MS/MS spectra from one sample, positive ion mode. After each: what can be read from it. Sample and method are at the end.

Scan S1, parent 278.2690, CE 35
- Abundant (40-100%): 59.0495 [C3H7O+], 103.0759 [C5H11O2+]
- Less abundant (10-40%): 57.0703 [C4H9+], 71.0860 [C5H11+], 85.1018 [C6H13+], 121.0863 [C5H13O3+]
- Low abundance (0-10%): 96.8887, 149.0235, 175.8456, 201.0475, 219.0567, 227.1028
Call: Tentatively 1-[2-(2-methoxyethoxy)ethoxy]decane, CCCCCCCCCCOCCOCCOC or a related isomer (C15H32O3, [M+NH4]+). Class: Organooxygen compounds. RT 22.5 min.
Candidates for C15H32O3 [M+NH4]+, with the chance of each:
- 1-[2-(2-methoxyethoxy)ethoxy]decane, CCCCCCCCCCOCCOCCOC: 0.52
- 2-(1-decoxypropan-2-yloxy)ethanol, CCCCCCCCCCOCC(C)OCCO: 0.04
- none of these: 0.44

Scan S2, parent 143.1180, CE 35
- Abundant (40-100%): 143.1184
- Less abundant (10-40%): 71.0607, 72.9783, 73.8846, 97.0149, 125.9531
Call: Likely formula C7H14N2O ([M+H]+, ion C7H15N2O+). RT 22.4 min.

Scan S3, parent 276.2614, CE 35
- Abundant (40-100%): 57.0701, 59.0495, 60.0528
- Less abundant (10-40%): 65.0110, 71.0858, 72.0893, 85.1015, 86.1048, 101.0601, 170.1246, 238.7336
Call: Likely formula C16H34O3 ([M+H]+, ion C16H35O3+). What was isolated is the M+1 isotope of that ion. RT 22.5 min.

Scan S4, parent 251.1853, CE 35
- Abundant (40-100%): 59.0495 [C3H7O+]
- Less abundant (10-40%): 57.0337 [C3H5O+]
- Low abundance (0-10%): 58.8924, 116.8910, 117.0913 [C6H13O2+]
Call: [M+H]+ of C12H26O5; best candidate, uncertain: Tetrapropylene glycol, CC(O)COC(C)COC(C)COC(C)CO. Class: Organooxygen compounds. RT 22.5 min.
Candidates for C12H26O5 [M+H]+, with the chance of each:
- Tetrapropylene glycol, CC(O)COC(C)COC(C)COC(C)CO: 0.52
- CC(O)COC(C)COCC(C)OCC(C)O: 0.06
- 1-[2-[2-(2-hydroxypropoxy)propoxy]propoxy]propan-2-ol, CC(O)COCC(C)OCC(C)OCC(C)O: 0.05
- CC(O)COCC(C)OC(C)COCC(C)O: 0.05
- 3-[3-[3-(3-hydroxypropoxy)propoxy]propoxy]propan-1-ol, OCCCOCCCOCCCOCCCO: 0.05
- none of these: 0.27

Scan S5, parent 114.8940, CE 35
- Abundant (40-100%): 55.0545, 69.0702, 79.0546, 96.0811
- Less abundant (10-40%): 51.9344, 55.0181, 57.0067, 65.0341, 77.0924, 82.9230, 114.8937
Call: Unassigned. RT 22.4 min.

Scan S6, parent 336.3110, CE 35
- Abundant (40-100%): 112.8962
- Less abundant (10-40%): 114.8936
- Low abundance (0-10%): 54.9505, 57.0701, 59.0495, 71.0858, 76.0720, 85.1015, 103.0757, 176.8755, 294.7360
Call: Ion formula probably C18H42NO4+. Some main peaks are unassigned, so the spectrum may be mixed. The spectrum may be mixed. RT 22.4 min.

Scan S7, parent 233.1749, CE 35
- Abundant (40-100%): 57.0338 [C3H5O+], 59.0494 [C3H7O+]
- Less abundant (10-40%): 118.1386, 152.8735, 162.1125, 215.1929
Call: Ion formula probably C12H25O4+. RT 22.4 min.
Candidates, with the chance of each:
- Tetrapropylene glycol, CC(O)COC(C)COC(C)COC(C)CO as [M+H-H2O]+: 0.10
- CCC(=O)OCCCOCCCOC(C)C as [M+H]+ (in silico): 0.08
- none of these: 0.82

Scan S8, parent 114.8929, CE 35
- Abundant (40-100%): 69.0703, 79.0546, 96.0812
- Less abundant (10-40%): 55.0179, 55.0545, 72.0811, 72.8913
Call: Unassigned. RT 22.5 min.

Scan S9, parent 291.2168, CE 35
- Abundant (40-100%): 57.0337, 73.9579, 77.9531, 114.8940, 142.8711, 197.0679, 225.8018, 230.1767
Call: Ion formula probably C15H31O5+. Some main peaks are unassigned, so the spectrum may be mixed. RT 22.4 min.

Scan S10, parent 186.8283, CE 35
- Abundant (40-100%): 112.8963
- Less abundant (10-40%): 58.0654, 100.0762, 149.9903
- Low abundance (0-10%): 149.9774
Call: Reads as inorganic or metal-containing ion. A better scan would help confirm this. RT 22.5 min.

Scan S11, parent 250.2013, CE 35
- Abundant (40-100%): 57.0339 [C3H5O+], 59.0495 [C3H7O+]
- Less abundant (10-40%): 99.0809 [C6H11O+]
- Low abundance (0-10%): 74.8776, 81.0704 [C6H9+], 89.8946, 115.0755 [C6H11O2+], 150.0017
Call: Ion formula probably C12H28NO4+. RT 22.4 min.
Candidates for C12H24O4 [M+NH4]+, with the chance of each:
- C=CCOCC(C)OCC(C)OCC(C)O: 0.31
- 2-[2-(2-prop-2-enoxypropoxy)propoxy]propan-1-ol, C=CCOC(C)COC(C)COC(C)CO: 0.05
- none of these: 0.64

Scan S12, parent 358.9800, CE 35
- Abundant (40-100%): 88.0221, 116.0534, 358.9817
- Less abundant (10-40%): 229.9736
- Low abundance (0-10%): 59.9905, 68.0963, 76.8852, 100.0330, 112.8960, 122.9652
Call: Reads as aluminium adduct ion (AlC15H8O7S+). RT 22.5 min.

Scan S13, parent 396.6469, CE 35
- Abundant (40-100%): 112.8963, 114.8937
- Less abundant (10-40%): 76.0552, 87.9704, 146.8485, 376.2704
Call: Reads as inorganic or metal-containing ion. RT 22.5 min.

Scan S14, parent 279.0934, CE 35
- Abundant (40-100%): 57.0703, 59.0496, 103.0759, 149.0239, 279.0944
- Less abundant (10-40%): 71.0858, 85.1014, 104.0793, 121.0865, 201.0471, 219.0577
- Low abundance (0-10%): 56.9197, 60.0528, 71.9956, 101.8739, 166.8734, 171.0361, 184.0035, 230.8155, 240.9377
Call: Ion formula probably C18H16OP+. RT 22.4 min.

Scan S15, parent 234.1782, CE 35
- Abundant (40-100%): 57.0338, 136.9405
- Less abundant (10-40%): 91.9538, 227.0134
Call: Composition C12H25O4+; not identified further. What was isolated is the M+1 isotope of that ion. The spectrum may be mixed. RT 22.5 min.

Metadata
Source: Vibrio cholerae
Acquired on: Thermo Fusion Orbitrap
Study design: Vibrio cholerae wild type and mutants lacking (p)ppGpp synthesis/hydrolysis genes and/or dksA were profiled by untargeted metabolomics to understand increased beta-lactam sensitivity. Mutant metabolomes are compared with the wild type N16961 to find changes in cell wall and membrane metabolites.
Method: hilic pos
Strain: N16961 background
Material: bacterial cells
Sample: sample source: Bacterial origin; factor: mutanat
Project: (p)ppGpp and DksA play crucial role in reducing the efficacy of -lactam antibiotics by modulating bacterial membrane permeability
